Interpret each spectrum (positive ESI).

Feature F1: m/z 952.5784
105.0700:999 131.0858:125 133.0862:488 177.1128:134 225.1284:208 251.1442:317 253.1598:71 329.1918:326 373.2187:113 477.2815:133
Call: By mass alone: 133.0862 C6H13O3+, 131.0858 C10H11+, 105.0700 C8H9+. Often a marker: 133.0862 (polyethylene glycol unit); isomers are possible. Observed at 10.7 min.

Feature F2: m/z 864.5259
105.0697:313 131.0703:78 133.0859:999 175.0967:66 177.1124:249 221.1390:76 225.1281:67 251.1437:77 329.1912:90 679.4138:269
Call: By mass alone: 133.0859 C6H13O3+, 131.0703 C6H11O3+, 105.0697 C8H9+. Often a marker: 133.0859 (polyethylene glycol unit); isomers are possible. Observed at 10.7 min.

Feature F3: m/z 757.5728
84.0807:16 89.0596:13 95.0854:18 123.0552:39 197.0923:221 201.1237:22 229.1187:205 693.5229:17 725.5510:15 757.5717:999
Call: By mass alone: 123.0552 C6H7N2O+, 95.0854 C7H11+, 89.0596 C4H9O2+, 84.0807 C5H10N+. Formula candidates: C45H77N2O7+ (96% of fragment height). Observed at 10.7 min.

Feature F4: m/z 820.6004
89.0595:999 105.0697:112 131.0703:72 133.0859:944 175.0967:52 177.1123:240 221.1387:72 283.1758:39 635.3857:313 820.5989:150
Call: By mass alone: 133.0859 C6H13O3+, 131.0703 C6H11O3+, 105.0697 C8H9+, 89.0595 C4H9O2+. Often a marker: 133.0859 (polyethylene glycol unit), 89.0595 (polyethylene glycol unit); isomers are possible. Observed at 10.7 min.

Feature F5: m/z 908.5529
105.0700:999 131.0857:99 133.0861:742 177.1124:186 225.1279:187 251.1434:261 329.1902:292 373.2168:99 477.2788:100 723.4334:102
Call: By mass alone: 133.0861 C6H13O3+, 131.0857 C10H11+, 105.0700 C8H9+. Often a marker: 133.0861 (polyethylene glycol unit); isomers are possible. Observed at 10.7 min.

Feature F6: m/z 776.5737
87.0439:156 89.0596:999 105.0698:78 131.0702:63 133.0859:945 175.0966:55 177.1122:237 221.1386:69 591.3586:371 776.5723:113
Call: Tentative composition C38H82NO14+. (p = 0.50). Observed at 10.7 min.
Chance of each structure for C38H78O14 [M+NH4]+: 42% CCCCCCCCCCCCOCCOCCOCCOCCOCCOCCOCCOCCOCCOCCOCCOCCOCCO; 58% other
Peak assignments: 87.0439: C4H7O2+; 89.0596: C4H9O2+; 105.0698: C8H9+; 131.0702: C6H11O3+; 133.0859: C6H13O3+; 175.0966: C8H15O4+; 177.1122: C8H17O4+; 221.1386: C10H21O5+; 591.3586: C26H55O14+; 776.5723: C38H82NO14+ (precursor)

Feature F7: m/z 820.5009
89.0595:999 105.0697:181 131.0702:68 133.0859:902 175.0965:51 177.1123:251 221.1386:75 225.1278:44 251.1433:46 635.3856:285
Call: By mass alone: 133.0859 C6H13O3+, 131.0702 C6H11O3+, 105.0697 C8H9+, 89.0595 C4H9O2+. Often a marker: 133.0859 (polyethylene glycol unit), 89.0595 (polyethylene glycol unit); isomers are possible. Observed at 10.7 min.

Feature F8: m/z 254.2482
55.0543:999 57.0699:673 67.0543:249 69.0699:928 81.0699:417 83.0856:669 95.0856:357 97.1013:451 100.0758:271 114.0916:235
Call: Tentatively the lipid FA 16:1 amide (C16H31NO, [M+H]+). (p = 0.66). Observed at 10.7 min.
Peak assignments: 55.0543: C4H7+; 57.0699: C4H9+; 67.0543: C5H7+; 69.0699: C5H9+; 81.0699: C6H9+; 83.0856: C6H11+; 95.0856: C7H11+; 97.1013: C7H13+; 100.0758: C5H10NO+; 114.0916: C6H12NO+

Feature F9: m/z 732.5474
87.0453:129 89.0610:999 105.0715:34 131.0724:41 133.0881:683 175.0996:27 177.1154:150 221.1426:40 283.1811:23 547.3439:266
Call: Tentative composition C36H78NO13+. Observed at 10.7 min.

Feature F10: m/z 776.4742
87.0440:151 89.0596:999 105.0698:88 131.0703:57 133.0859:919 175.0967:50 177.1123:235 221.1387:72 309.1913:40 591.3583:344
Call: By mass alone: 133.0859 C6H13O3+, 131.0703 C6H11O3+, 105.0698 C8H9+, 89.0596 C4H9O2+, 87.0440 C4H7O2+. Often a marker: 133.0859 (polyethylene glycol unit), 89.0596 (polyethylene glycol unit); isomers are possible. Observed at 10.7 min.

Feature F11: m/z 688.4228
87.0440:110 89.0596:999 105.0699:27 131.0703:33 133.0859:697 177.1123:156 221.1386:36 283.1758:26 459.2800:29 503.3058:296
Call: By mass alone: 133.0859 C6H13O3+, 89.0596 C4H9O2+, 87.0440 C4H7O2+. Often a marker: 133.0859 (polyethylene glycol unit), 89.0596 (polyethylene glycol unit); isomers are possible. Observed at 10.8 min.

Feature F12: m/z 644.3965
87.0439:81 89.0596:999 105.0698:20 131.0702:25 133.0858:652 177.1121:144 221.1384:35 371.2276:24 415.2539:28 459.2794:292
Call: By mass alone: 133.0858 C6H13O3+, 89.0596 C4H9O2+, 87.0439 C4H7O2+. Often a marker: 133.0858 (polyethylene glycol unit), 89.0596 (polyethylene glycol unit); isomers are possible. Observed at 10.8 min.

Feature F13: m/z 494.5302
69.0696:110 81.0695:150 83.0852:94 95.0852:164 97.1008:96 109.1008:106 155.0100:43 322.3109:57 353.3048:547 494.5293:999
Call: By mass alone: 109.1008 C8H13+, 97.1008 C7H13+, 95.0852 C7H11+, 83.0852 C6H11+, 81.0695 C6H9+, 69.0696 C5H9+. Observed at 10.8 min.

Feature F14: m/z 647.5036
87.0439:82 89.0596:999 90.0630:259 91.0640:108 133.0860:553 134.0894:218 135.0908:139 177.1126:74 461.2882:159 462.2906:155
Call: By mass alone: 133.0860 C6H13O3+, 89.0596 C4H9O2+, 87.0439 C4H7O2+. Often a marker: 133.0860 (polyethylene glycol unit), 89.0596 (polyethylene glycol unit); isomers are possible. Observed at 10.8 min.

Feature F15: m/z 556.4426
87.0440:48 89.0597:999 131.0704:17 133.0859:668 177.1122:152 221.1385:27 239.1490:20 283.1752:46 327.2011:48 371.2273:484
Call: [M+NH4]+ of C28H58O9; probably Octaethylene glycol monododecyl ether, CCCCCCCCCCCCOCCOCCOCCOCCOCCOCCOCCOCCO or a near isomer. Class: Organooxygen compounds. (p = 0.75). Observed at 10.8 min.
Chance of each structure for C28H58O9 [M+NH4]+: 75% Octaethylene glycol monododecyl ether, CCCCCCCCCCCCOCCOCCOCCOCCOCCOCCOCCOCCO; 25% other
Peak assignments: 87.0440: C4H7O2+; 89.0597: C4H9O2+; 133.0859: C6H13O3+; 177.1122: C8H17O4+; 283.1752: C12H27O7+; 327.2011: C14H31O8+; 371.2273: C16H35O9+

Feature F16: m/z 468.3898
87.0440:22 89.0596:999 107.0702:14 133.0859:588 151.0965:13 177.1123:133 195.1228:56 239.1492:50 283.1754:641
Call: C24H54NO7+; most likely C24H50O7 as [M+NH4]+. No structure assigned. Class: Organooxygen compounds. (p = 0.84). Observed at 10.8 min.
Chance of each structure for C24H50O7 [M+NH4]+: 38% Hexaethylene glycol monododecyl ether, CCCCCCCCCCCCOCCOCCOCCOCCOCCOCCO; 5% CCCCCCCCCCC(C)OCCOCCOCCOCCOCCOCCO (in silico); 57% other
Peak assignments: 195.1228: C8H19O5+; 239.1492: C10H23O6+; 283.1754: C12H27O7+

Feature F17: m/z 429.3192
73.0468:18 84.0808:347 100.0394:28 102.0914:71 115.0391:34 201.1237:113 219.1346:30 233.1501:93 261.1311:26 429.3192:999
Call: By mass alone: 115.0391 C5H7O3+, 102.0914 C5H12NO+, 100.0394 C4H6NO2+, 84.0808 C5H10N+. Often a marker: 84.0808 (lysine or pipecolate immonium); isomers are possible. Observed at 10.8 min.

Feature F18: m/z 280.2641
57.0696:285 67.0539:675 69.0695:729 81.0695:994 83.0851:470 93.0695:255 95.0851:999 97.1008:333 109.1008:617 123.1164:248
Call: The ion is C18H34NO+. (p = 1.00). Observed at 10.8 min.
Peak assignments: 57.0696: C4H9+; 67.0539: C5H7+; 69.0695: C5H9+; 81.0695: C6H9+; 83.0851: C6H11+; 93.0695: C7H9+; 95.0851: C7H11+; 97.1008: C7H13+; 109.1008: C8H13+; 123.1164: C9H15+

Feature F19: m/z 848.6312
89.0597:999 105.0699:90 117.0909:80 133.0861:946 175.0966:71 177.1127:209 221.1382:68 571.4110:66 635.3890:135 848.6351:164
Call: Tentative composition C42H90NO15+. (p = 0.58). Observed at 10.9 min.
Chance of each structure for C42H86O15 [M+NH4]+: 46% CCCCCCCCCCCCCCOCCOCCOCCOCCOCCOCCOCCOCCOCCOCCOCCOCCOCCOCCO; 54% other
Peak assignments: 89.0597: C4H9O2+; 105.0699: C8H9+; 117.0909: C6H13O2+; 133.0861: C6H13O3+; 175.0966: C8H15O4+; 177.1127: C8H17O4+; 221.1382: C10H21O5+; 848.6351: C42H90NO15+ (precursor)

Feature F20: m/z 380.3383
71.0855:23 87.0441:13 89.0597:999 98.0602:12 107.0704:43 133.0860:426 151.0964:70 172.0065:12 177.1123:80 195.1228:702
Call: Tentatively 3,6,9,12-Tetraoxatetracosan-1-ol, CCCCCCCCCCCCOCCOCCOCCOCCO or a related isomer (C20H42O5, [M+NH4]+). (p = 0.69). Observed at 10.9 min.
Chance of each structure for C20H42O5 [M+NH4]+: 69% 3,6,9,12-Tetraoxatetracosan-1-ol, CCCCCCCCCCCCOCCOCCOCCOCCO; 9% 2-[2-[2-(2-dodecan-2-yloxyethoxy)ethoxy]ethoxy]ethanol, CCCCCCCCCCC(C)OCCOCCOCCOCCO; 6% 2-[2-[2-(2-dodecan-3-yloxyethoxy)ethoxy]ethoxy]ethanol, CCCCCCCCCC(CC)OCCOCCOCCOCCO; 16% other
Peak assignments: 107.0704: C4H11O3+; 151.0964: C6H15O4+; 195.1228: C8H19O5+

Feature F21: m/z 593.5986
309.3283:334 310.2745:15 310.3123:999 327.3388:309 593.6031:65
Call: Tentative composition C38H77N2O2+. This spectrum alone may not be enough to confirm it. Observed at 10.9 min.

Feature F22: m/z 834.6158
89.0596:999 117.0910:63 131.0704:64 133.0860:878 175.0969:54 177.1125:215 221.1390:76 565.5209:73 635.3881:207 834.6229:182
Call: C41H88NO15+; most likely C41H84O15 as [M+NH4]+. No structure assigned. Class: Organooxygen compounds. This scan alone may not settle the call. (p = 0.78). Observed at 10.9 min.
Chance of each structure for C41H84O15 [M+NH4]+: 27% CCCCCCCCCCCCCOCCOCCOCCOCCOCCOCCOCCOCCOCCOCCOCCOCCOCCOCCO; 4% CC(C)CCCCCCCCCCOCCOCCOCCOCCOCCOCCOCCOCCOCCOCCOCCOCCOCCOCCO; 69% other
Peak assignments: 89.0596: C4H9O2+; 117.0910: C6H13O2+; 131.0704: C6H11O3+; 133.0860: C6H13O3+; 175.0969: C8H15O4+; 177.1125: C8H17O4+; 221.1390: C10H21O5+; 834.6229: C41H88NO15+ (precursor)

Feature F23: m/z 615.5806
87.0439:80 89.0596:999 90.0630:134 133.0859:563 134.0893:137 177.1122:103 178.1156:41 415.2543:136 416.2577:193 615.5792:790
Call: [M+Na]+ of C38H76N2O2; probably CCCCCCCCCCCCCCCCCC(=O)NCCNC(=O)CCCCCCCCCCCCCCCCC or a near isomer. Class: Fatty Acyls. This ion alone may not settle the call. (p = 0.71). Observed at 10.9 min.
Peak assignments: 87.0439: C4H7O2+; 615.5792: C38H76N2NaO2+ (precursor)

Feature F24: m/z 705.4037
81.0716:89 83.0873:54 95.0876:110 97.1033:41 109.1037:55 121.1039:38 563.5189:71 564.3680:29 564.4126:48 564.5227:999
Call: Tentative composition C33H62NaO14+. This ion alone may not settle the call. Some main peaks are unassigned, so the spectrum may be mixed. Observed at 10.9 min.

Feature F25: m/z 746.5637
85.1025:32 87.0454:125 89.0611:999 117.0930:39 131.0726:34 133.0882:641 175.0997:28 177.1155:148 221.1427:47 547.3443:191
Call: Tentative composition C37H80NO13+. Observed at 10.9 min.

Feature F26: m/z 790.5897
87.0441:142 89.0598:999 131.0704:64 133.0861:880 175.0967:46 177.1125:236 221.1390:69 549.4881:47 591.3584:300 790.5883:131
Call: C39H84NO14+; most likely C39H80O14 as [M+NH4]+. No structure assigned. (p = 0.77). Observed at 10.9 min.
Chance of each structure for C39H80O14 [M+NH4]+: 30% CCCCCCCCCCCCCOCCOCCOCCOCCOCCOCCOCCOCCOCCOCCOCCOCCOCCO; 4% CCCCCCCCCCCC(C)OCCOCCOCCOCCOCCOCCOCCOCCOCCOCCOCCOCCOCCO (in silico); 4% CC(C)CCCCCCCCCCOCCOCCOCCOCCOCCOCCOCCOCCOCCOCCOCCOCCOCCO; 62% other
Peak assignments: 87.0441: C4H7O2+; 89.0598: C4H9O2+; 131.0704: C6H11O3+; 133.0861: C6H13O3+; 175.0967: C8H15O4+; 177.1125: C8H17O4+; 221.1390: C10H21O5+; 591.3584: C26H55O14+; 790.5883: C39H84NO14+ (precursor)

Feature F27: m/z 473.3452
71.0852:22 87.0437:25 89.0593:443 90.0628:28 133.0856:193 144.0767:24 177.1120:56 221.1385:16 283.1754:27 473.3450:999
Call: Tentatively Hexaethylene glycol monododecyl ether, CCCCCCCCCCCCOCCOCCOCCOCCOCCOCCO or a related isomer (C24H50O7, [M+Na]+). (p = 0.52). Observed at 10.9 min.
Chance of each structure for C24H50O7 [M+Na]+: 52% Hexaethylene glycol monododecyl ether, CCCCCCCCCCCCOCCOCCOCCOCCOCCOCCO; 48% other
Peak assignments: 71.0852: C5H11+; 87.0437: C4H7O2+; 283.1754: C12H27O7+; 473.3450: C24H50NaO7+ (precursor)

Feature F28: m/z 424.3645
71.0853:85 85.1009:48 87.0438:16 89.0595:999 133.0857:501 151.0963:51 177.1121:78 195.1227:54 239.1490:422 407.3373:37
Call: [M+NH4]+ of C22H46O6; probably Laureth-5, CCCCCCCCCCCCOCCOCCOCCOCCOCCO or a near isomer. Class: Organooxygen compounds. (p = 0.72). Observed at 11.0 min.
Chance of each structure for C22H46O6 [M+NH4]+: 72% Laureth-5, CCCCCCCCCCCCOCCOCCOCCOCCOCCO; 28% other
Peak assignments: 71.0853: C5H11+; 85.1009: C6H13+; 151.0963: C6H15O4+; 195.1227: C8H19O5+; 239.1490: C10H23O6+

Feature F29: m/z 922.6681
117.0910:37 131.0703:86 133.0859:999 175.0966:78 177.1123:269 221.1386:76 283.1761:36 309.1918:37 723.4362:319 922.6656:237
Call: Tentative composition C45H96NO17+. (p = 0.61). Observed at 11.0 min.
Chance of each structure for C45H92O17 [M+NH4]+: 32% CCCCCCCCCCCCCOCCOCCOCCOCCOCCOCCOCCOCCOCCOCCOCCOCCOCCOCCOCCOCCO; 68% other
Peak assignments: 131.0703: C6H11O3+; 133.0859: C6H13O3+; 175.0966: C8H15O4+; 177.1123: C8H17O4+; 221.1386: C10H21O5+; 723.4362: C32H67O17+; 922.6656: C45H96NO17+ (precursor)

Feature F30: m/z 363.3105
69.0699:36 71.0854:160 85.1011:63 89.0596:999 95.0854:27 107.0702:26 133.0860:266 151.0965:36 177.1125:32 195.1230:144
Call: [M+H]+ of C20H42O5; probably 3,6,9,12-Tetraoxatetracosan-1-ol, CCCCCCCCCCCCOCCOCCOCCOCCO or a near isomer. Class: Organooxygen compounds. (p = 0.87). Observed at 11.0 min.
Chance of each structure for C20H42O5 [M+H]+: 87% 3,6,9,12-Tetraoxatetracosan-1-ol, CCCCCCCCCCCCOCCOCCOCCOCCO; 13% other
Peak assignments: 71.0854: C5H11+; 85.1011: C6H13+; 195.1230: C8H19O5+

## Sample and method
Organism: Streptomyces coelicolor
Acquired on: Orbitrap ID-X
Study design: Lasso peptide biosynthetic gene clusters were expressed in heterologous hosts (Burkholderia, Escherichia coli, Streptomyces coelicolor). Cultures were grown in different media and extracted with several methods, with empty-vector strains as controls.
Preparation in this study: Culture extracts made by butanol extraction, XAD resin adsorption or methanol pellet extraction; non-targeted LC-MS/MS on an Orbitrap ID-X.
Method: Orbitrap ID-X LC-MS/MS
Extract: butanol
Study: Non-targeted LC-MS/MS of culture extract of heterologous lasso peptide production strains
